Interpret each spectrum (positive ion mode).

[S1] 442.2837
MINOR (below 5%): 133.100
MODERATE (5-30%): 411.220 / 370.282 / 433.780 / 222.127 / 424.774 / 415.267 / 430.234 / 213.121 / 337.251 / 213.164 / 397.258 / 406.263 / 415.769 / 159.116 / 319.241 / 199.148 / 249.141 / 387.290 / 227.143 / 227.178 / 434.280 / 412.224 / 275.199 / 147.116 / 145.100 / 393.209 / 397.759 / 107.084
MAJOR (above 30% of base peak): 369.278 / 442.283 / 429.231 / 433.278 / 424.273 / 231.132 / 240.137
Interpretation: Losses from the precursor: H2O to 424.273, 2 H2O to 406.263. Fragments with one fitting formula: 147.116 C11H15+. Formula: undetermined. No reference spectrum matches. RT = 6.0 min

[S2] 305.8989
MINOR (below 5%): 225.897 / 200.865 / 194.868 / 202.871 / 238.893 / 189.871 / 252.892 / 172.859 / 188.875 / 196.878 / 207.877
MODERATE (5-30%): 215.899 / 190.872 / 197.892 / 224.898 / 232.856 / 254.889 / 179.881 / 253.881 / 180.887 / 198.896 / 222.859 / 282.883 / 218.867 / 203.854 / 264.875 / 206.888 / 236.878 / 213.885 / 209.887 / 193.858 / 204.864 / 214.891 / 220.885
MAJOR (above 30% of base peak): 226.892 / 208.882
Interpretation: Likely inorganic or metal-containing ion. (p = 0.80). RT = 12.3 min

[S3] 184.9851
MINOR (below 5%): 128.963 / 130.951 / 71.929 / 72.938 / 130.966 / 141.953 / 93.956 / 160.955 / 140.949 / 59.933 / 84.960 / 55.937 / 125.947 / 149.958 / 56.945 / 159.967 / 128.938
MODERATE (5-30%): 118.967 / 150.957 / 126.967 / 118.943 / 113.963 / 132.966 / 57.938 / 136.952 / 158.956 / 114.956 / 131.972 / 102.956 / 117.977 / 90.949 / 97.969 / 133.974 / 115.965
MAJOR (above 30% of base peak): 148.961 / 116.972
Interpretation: Likely inorganic or metal-containing ion. (p = 0.80). RT = 12.2 min

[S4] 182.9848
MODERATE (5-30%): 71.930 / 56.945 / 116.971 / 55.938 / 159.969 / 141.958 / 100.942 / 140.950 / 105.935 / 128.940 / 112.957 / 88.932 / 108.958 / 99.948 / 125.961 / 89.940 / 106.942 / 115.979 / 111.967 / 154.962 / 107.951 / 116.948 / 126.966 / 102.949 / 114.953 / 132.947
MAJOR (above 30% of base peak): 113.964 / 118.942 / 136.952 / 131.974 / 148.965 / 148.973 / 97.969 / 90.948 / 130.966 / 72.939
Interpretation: Likely inorganic or metal-containing ion. (p = 0.80). RT = 12.4 min

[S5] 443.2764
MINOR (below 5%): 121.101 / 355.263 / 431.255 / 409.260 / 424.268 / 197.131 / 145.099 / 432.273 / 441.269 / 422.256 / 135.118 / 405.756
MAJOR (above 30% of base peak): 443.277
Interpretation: Best ion formula, uncertain: C25H40NaO5+. RT = 5.7 min

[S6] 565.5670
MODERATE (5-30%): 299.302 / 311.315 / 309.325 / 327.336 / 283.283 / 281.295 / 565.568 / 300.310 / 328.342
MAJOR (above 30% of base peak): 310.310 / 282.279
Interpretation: [M+H]+ of C36H72N2O2; probably N-[2-(hexadecanoylamino)ethyl]octadecanamide, CCCCCCCCCCCCCCCCCC(=O)NCCNC(=O)CCCCCCCCCCCCCCC or a near isomer. (p = 0.73). RT = 9.5 min.
Structure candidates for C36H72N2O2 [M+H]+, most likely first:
- N-[2-(hexadecanoylamino)ethyl]octadecanamide, CCCCCCCCCCCCCCCCCC(=O)NCCNC(=O)CCCCCCCCCCCCCCC: 0.73
- something else: 0.27
Peaks:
- 281.295: C18H37N2+
- 282.279: C18H36NO+
- 309.325: C20H41N2+
- 310.310: C20H40NO+
- 327.336: C20H43N2O+
- 565.568: precursor

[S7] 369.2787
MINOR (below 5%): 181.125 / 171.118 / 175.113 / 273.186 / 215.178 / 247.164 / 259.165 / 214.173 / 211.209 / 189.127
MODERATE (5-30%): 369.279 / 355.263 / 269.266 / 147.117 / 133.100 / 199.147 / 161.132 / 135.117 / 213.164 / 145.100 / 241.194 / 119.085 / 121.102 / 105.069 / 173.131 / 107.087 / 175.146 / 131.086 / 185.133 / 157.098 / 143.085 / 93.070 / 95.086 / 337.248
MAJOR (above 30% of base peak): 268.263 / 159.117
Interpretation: Composition C25H37O2+; not identified further. A better scan would help confirm this. RT = 5.8 min

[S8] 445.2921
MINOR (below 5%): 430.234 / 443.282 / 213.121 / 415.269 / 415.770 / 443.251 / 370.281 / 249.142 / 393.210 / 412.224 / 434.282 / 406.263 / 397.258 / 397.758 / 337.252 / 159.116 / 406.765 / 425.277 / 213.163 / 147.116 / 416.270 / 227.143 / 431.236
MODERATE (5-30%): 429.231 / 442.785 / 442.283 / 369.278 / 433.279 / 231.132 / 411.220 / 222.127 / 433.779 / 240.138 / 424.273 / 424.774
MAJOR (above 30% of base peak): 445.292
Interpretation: Composition C25H42NaO5+; not identified further. This ion alone may not settle the call. RT = 6.0 min

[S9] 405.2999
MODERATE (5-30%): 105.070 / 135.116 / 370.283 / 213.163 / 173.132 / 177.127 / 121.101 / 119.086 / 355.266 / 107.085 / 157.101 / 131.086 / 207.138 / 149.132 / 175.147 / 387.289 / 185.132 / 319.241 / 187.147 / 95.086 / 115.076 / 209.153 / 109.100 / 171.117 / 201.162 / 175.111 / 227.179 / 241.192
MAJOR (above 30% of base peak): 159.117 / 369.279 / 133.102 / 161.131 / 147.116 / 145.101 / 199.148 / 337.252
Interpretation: [M+H]+ of C25H40O4; probably COC(=O)CCC(C)C1CCC2C3CC(=O)C4CC(O)CCC4(C)C3CCC12C or a near isomer. (p = 0.84). RT = 5.8 min.
Structure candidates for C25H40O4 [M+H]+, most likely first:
- COC(=O)CCC(C)C1CCC2C3C(=O)CC4CC(O)CCC4(C)C3CCC12C: 0.24
- COC(=O)CCC(C)C1CCC2C3CC(=O)C4CC(O)CCC4(C)C3CCC12C: 0.08
- something else: 0.68
Peaks:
- 95.086: C7H11+
- 105.070: C8H9+
- 107.085: C8H11+
- 109.100: C8H13+
- 115.076: C6H11O2+
- 119.086: C9H11+
- 121.101: C9H13+
- 131.086: C10H11+
- 133.102: C10H13+
- 135.116: C10H15+
- 145.101: C11H13+
- 147.116: C11H15+
- 149.132: C11H17+
- 157.101: C12H13+
- 159.117: C12H15+
- 161.131: C12H17+
- 171.117: C13H15+
- 173.132: C13H17+
- 175.111: C12H15O+
- 175.147: C13H19+
- 177.127: C12H17O+
- 185.132: C14H17+
- 187.147: C14H19+
- 199.148: C15H19+
- 201.162: C15H21+
- 207.138: C13H19O2+ (C12H22O2 lost)
- 209.153: C13H21O2+ (C12H20O2 lost)
- 213.163: C16H21+ (C9H20O4 lost)
- 227.179: C17H23+ (C8H18O4 lost)
- 319.241: C24H31+ (CH10O4 lost)
- 337.252: C24H33O+ (CH8O3 lost)
- 369.279: C25H37O2+ (2 H2O lost)
- 387.289: C25H39O3+ (H2O lost)

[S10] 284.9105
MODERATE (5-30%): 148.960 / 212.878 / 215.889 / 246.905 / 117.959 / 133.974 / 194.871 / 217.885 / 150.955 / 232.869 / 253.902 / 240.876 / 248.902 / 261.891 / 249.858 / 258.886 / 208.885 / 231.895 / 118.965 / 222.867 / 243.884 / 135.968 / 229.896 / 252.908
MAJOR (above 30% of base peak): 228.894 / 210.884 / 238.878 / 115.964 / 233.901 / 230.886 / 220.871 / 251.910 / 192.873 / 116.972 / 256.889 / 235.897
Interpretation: Likely inorganic or metal-containing ion. (p = 0.80). RT = 10.8 min

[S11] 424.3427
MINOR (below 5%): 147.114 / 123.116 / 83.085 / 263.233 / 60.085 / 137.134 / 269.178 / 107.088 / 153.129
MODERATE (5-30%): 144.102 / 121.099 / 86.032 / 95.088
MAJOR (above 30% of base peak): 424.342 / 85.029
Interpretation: Composition C25H46NO4+; not identified further. A better scan would help confirm this. (p = 0.97). RT = 6.8 min.
Peaks:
- 83.085: C6H11+
- 85.029: C4H5O2+
- 123.116: C9H15+
- 144.102: C7H14NO2+
- 424.342: precursor

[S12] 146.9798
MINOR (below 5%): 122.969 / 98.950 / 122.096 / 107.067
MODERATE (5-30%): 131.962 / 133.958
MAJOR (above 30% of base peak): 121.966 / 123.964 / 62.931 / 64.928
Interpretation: Likely inorganic or metal-containing ion. (p = 0.80). RT = 12.1 min

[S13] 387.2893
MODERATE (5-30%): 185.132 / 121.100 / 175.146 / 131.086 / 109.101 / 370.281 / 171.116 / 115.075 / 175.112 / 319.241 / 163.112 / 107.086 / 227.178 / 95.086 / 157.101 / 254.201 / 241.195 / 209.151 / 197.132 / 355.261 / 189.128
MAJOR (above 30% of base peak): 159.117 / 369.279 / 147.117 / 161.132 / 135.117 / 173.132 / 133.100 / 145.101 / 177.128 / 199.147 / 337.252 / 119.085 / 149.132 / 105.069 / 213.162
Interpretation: [M+H-2H2O]+ of C25H42O5; probably COC(=O)CCC(C)C1CCC2C3C(O)C(O)C4CC(O)CCC4(C)C3CCC12C or a near isomer. (p = 0.84). RT = 5.6 min.
Structure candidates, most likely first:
- COC(=O)CCC(C)C1CCC2C3C(O)C(O)C4CC(O)CCC4(C)C3CCC12C as [M+H-2H2O]+: 0.23
- COC(=O)CCC(C)C1CCC2C3C(O)CC4(O)CC(O)CCC4(C)C3CCC12C as [M+H-2H2O]+: 0.08
- COC(=O)CCC(C)C1CCC2C3CC(=O)C4CC(O)CCC4(C)C3CCC12C as [M+H-H2O]+: 0.04
- something else: 0.65
Peaks:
- 95.086: C7H11+
- 105.069: C8H9+
- 107.086: C8H11+
- 109.101: C8H13+
- 115.075: C6H11O2+
- 119.085: C9H11+
- 121.100: C9H13+
- 131.086: C10H11+
- 133.100: C10H13+
- 135.117: C10H15+
- 145.101: C11H13+
- 147.117: C11H15+
- 149.132: C11H17+
- 157.101: C12H13+
- 159.117: C12H15+
- 161.132: C12H17+
- 163.112: C11H15O+
- 171.116: C13H15+
- 173.132: C13H17+
- 175.112: C12H15O+
- 177.128: C12H17O+
- 185.132: C14H17+
- 189.128: C13H17O+ (C12H22O2 lost)
- 197.132: C15H17+ (C10H22O3 lost)
- 199.147: C15H19+ (C10H20O3 lost)
- 227.178: C17H23+ (C8H16O3 lost)
- 241.195: C18H25+ (C7H14O3 lost)
- 254.201: C19H26+•
- 319.241: C24H31+ (CH8O3 lost)
- 337.252: C24H33O+ (CH6O2 lost)
- 369.279: C25H37O2+ (H2O lost)

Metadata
Species: Mus musculus
Acquired on: impact
Preparation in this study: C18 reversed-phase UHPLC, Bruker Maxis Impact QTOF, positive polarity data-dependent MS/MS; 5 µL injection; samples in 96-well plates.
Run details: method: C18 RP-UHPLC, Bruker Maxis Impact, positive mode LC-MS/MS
